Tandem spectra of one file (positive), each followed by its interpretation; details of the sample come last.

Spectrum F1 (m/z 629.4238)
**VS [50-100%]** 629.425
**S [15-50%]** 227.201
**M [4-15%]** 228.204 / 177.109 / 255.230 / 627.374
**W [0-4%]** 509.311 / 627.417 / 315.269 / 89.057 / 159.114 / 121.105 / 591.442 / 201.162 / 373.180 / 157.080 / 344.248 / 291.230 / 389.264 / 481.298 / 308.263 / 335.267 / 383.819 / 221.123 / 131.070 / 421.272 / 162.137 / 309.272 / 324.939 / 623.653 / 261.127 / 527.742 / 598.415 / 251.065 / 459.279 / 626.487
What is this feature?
Tentative composition C34H61O10+. A better scan would help confirm this. Retention 6.7 min.

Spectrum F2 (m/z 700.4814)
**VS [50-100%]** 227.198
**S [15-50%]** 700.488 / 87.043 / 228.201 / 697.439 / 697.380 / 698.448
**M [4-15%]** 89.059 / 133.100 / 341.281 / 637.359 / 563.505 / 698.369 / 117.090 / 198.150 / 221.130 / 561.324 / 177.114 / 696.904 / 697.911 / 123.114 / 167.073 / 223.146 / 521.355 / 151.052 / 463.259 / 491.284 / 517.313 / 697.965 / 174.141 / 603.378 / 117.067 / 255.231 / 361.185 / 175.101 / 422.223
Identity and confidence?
The ion is C34H70NO13+. A better scan would help confirm this. Much of the strong signal is not assigned to this ion. Retention 6.7 min.

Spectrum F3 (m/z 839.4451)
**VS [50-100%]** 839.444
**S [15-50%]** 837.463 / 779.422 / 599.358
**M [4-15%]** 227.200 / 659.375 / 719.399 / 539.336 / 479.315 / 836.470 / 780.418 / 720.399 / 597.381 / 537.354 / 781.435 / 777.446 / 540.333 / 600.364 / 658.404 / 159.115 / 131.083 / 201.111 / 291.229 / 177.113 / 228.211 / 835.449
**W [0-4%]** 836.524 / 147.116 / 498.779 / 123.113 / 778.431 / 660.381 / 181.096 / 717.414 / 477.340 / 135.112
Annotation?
Tentative composition C41H68NaO16+. A better scan would help confirm this. Retention 6.8 min.

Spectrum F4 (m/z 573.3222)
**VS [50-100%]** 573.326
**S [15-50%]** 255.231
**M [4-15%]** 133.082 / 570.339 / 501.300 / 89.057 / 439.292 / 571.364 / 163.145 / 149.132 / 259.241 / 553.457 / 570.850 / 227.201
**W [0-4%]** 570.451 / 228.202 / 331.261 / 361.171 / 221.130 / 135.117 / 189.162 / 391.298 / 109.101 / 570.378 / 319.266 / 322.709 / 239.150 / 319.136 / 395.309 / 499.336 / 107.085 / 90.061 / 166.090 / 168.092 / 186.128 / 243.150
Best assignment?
By mass alone: 149.132 C11H17+, 135.117 C10H15+, 109.101 C8H13+, 107.085 C8H11+. Retention 6.8 min.

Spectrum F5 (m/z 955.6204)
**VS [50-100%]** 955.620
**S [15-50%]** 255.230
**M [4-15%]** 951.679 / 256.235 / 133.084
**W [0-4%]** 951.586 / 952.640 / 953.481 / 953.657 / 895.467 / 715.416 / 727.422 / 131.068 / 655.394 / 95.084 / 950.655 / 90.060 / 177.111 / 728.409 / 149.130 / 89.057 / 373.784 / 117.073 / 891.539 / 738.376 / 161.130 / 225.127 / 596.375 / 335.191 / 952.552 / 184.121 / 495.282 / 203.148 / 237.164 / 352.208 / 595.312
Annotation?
The ion is C46H92NaO18+. This ion alone may not settle the call. Retention 6.8 min.

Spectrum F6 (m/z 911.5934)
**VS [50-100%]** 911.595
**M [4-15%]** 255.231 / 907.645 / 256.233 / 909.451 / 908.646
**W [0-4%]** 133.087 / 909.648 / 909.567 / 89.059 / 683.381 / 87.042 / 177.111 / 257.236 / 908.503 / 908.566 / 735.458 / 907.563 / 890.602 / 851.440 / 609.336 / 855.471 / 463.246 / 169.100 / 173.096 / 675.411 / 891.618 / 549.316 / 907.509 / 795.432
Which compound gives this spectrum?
[M+Na]+ of C44H88O17; probably CCCCCCCCCCCCCC(=O)OCCOCCOCCOCCOCCOCCOCCOCCOCCOCCOCCOCCOCCOCCOCCO or a near isomer. Retention 6.8 min.

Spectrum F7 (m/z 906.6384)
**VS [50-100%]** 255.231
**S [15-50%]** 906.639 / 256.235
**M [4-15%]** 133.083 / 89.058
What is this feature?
Tentatively Menaquinone-4, CC(C)=CCCC(C)=CCCC(C)=CCCC(C)=CCC1=C(C)C(=O)c2ccccc2C1=O (C31H40O2, [2M+NH4]+). This ion alone may not settle the call. Confidence 0.52. Retention 6.8 min.
Fragment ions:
- 906.639 = C62H84NO4+ precursor
- 255.231 = C16H31O2+

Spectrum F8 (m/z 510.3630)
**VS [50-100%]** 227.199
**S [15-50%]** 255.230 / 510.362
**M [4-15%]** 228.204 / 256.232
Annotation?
Tentative composition C25H52NO9+. Confidence 0.66. Retention 6.8 min.
Fragment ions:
- 510.362 = C25H52NO9+ precursor
- 255.230 = C16H31O2+
- 227.199 = C14H27O2+
Structure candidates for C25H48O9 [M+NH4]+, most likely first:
- CCCCCCCCCCCC(=O)OCCOCCOCCOCCOCCOCC(=O)OC 0.42
- CCCCCCCCCCCC(=O)OCCOCCOCCOCCOCCOCCC(=O)O 0.12
- other 0.46

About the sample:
Source: Homo sapiens
Acquired on: maXis
Study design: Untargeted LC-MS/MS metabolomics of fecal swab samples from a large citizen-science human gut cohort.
Material: feces
Extract: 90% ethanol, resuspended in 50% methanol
Clinical group: unhealthy (not otherwise specified)
Study: AmericanGut3K dataset
